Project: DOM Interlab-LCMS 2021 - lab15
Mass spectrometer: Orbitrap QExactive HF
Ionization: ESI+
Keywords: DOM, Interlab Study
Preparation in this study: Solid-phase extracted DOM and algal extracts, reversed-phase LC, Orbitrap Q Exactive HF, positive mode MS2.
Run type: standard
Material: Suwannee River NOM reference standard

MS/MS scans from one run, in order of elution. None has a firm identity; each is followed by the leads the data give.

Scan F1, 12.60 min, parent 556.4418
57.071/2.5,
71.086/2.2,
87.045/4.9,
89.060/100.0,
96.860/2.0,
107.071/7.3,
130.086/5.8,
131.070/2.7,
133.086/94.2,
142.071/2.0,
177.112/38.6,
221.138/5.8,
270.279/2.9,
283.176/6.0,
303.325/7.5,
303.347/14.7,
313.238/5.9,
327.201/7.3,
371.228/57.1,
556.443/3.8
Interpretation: [M+NH4]+ of C28H58O9; probably Octaethylene glycol monododecyl ether, CCCCCCCCCCCCOCCOCCOCCOCCOCCOCCOCCOCCO or a near isomer.
Peak formulas, by exact mass: 87.045 C4H7O2+; 89.060 C4H9O2+; 107.071 C4H11O3+; 133.086 C6H13O3+; 177.112 C8H17O4+; 283.176 C12H27O7+; 371.228 C16H35O9+ (C12H27N lost); 556.443 precursor
Chance of each structure for C28H58O9 [M+NH4]+: 73% Octaethylene glycol monododecyl ether, CCCCCCCCCCCCOCCOCCOCCOCCOCCOCCOCCOCCO; 27% other

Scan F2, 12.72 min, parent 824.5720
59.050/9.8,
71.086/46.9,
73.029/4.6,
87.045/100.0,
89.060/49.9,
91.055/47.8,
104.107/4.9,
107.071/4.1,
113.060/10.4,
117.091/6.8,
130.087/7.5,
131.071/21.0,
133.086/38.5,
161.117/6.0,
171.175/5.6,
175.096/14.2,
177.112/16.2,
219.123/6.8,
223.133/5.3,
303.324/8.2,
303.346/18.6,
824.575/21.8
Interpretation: Fragments with one fitting formula: 133.086 C6H13O3+, 131.071 C6H11O3+, 130.087 C6H12NO2+, 117.091 C6H13O2+, 113.060 C6H9O2+, 91.055 C7H7+, 89.060 C4H9O2+, 87.045 C4H7O2+, 71.086 C5H11+, 59.050 C3H7O+. Often a marker: 133.086 (polyethylene glycol unit), 91.055 (benzyl or tropylium), 89.060 (polyethylene glycol unit); isomers are possible. No confident formula. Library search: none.

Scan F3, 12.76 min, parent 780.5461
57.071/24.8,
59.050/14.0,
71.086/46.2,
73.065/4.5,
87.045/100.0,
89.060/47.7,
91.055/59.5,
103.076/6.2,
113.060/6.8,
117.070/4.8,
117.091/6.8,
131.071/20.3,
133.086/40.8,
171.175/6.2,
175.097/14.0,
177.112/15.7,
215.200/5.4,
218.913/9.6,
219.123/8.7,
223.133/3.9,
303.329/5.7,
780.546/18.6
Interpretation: Fragments with one fitting formula: 133.086 C6H13O3+, 131.071 C6H11O3+, 117.091 C6H13O2+, 113.060 C6H9O2+, 103.076 C5H11O2+, 91.055 C7H7+, 89.060 C4H9O2+, 87.045 C4H7O2+, 71.086 C5H11+, 59.050 C3H7O+, 57.071 C4H9+. Often a marker: 133.086 (polyethylene glycol unit), 91.055 (benzyl or tropylium), 89.060 (polyethylene glycol unit); isomers are possible. No confident formula. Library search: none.

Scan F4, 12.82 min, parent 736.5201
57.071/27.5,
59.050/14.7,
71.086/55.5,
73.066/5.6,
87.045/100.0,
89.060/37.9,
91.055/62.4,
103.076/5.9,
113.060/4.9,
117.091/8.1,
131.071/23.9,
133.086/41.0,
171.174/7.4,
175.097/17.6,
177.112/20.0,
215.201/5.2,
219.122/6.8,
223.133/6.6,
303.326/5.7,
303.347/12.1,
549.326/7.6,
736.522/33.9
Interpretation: Fragments with one fitting formula: 133.086 C6H13O3+, 131.071 C6H11O3+, 117.091 C6H13O2+, 103.076 C5H11O2+, 91.055 C7H7+, 89.060 C4H9O2+, 87.045 C4H7O2+, 73.066 C4H9O+, 71.086 C5H11+, 59.050 C3H7O+, 57.071 C4H9+. Often a marker: 133.086 (polyethylene glycol unit), 91.055 (benzyl or tropylium), 89.060 (polyethylene glycol unit); isomers are possible. No confident formula. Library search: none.

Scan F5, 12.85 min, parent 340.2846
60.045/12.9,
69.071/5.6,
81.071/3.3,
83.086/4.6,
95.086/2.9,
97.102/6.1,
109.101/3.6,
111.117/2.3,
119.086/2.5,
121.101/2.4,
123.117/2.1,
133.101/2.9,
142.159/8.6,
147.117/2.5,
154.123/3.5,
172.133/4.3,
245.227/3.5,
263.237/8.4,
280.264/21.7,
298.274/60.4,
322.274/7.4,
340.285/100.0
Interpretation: Ion formula C20H38NO3+; adduct and structure open.

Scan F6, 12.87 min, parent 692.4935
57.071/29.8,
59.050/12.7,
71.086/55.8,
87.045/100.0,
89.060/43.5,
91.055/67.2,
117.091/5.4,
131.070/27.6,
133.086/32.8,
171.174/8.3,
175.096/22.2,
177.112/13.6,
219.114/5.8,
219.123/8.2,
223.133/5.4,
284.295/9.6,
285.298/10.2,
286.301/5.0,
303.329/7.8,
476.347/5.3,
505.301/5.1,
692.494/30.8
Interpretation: Fragments with one fitting formula: 117.091 C6H13O2+, 91.055 C7H7+, 89.060 C4H9O2+, 87.045 C4H7O2+, 71.086 C5H11+, 59.050 C3H7O+, 57.071 C4H9+. Often a marker: 91.055 (benzyl or tropylium), 89.060 (polyethylene glycol unit); isomers are possible. No confident formula. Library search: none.

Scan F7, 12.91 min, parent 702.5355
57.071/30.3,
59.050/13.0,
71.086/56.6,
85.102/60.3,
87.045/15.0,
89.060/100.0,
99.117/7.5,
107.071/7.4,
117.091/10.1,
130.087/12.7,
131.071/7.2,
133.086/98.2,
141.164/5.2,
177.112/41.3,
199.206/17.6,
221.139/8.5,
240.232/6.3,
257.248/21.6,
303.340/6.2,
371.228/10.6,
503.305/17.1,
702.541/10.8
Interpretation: C35H76NO12+; most likely C35H72O12 as [M+NH4]+. No structure assigned. Class: Organooxygen compounds.
Peak formulas, by exact mass: 57.071 C4H9+; 59.050 C3H7O+; 71.086 C5H11+; 85.102 C6H13+; 87.045 C4H7O2+; 89.060 C4H9O2+; 99.117 C7H15+; 107.071 C4H11O3+; 117.091 C6H13O2+; 131.071 C6H11O3+; 133.086 C6H13O3+; 141.164 C10H21+; 177.112 C8H17O4+; 199.206 C13H27O+; 221.139 C10H21O5+; 240.232 C15H30NO+; 702.541 precursor
Chance of each structure for C35H72O12 [M+NH4]+: 15% CCCCCCCCCCOCC(C)OCC(C)OCC(C)OCCOCCOCCOCCOCCOCCOCCOCCO (in silico); 4% CCCCCCCCCCCCCOCCOCCOCCOCCOCCOCCOCCOCCOCCOCCOCCO; 81% other

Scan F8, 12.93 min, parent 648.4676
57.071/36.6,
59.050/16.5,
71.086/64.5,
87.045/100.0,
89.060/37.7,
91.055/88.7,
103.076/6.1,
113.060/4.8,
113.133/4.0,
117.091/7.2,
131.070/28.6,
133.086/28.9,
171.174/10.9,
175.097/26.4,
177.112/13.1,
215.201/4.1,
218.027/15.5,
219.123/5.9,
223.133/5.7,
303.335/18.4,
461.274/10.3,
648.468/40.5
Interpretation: Formula candidates: C34H66NO10+, score 0.71. Assuming C34H66NO10+: fragments: 223.133 C13H19O3+, 219.123 C10H19O5+, 215.201 C13H27O2+, 175.097 C8H15O4+, 171.174 C11H23O+, 131.070 C6H11O3+, 117.091 C6H13O2+, 113.060 C6H9O2+, 103.076 C5H11O2+, 91.055 C7H7+, 87.045 C4H7O2+, 71.086 C5H11+, 59.050 C3H7O+, 57.071 C4H9+. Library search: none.
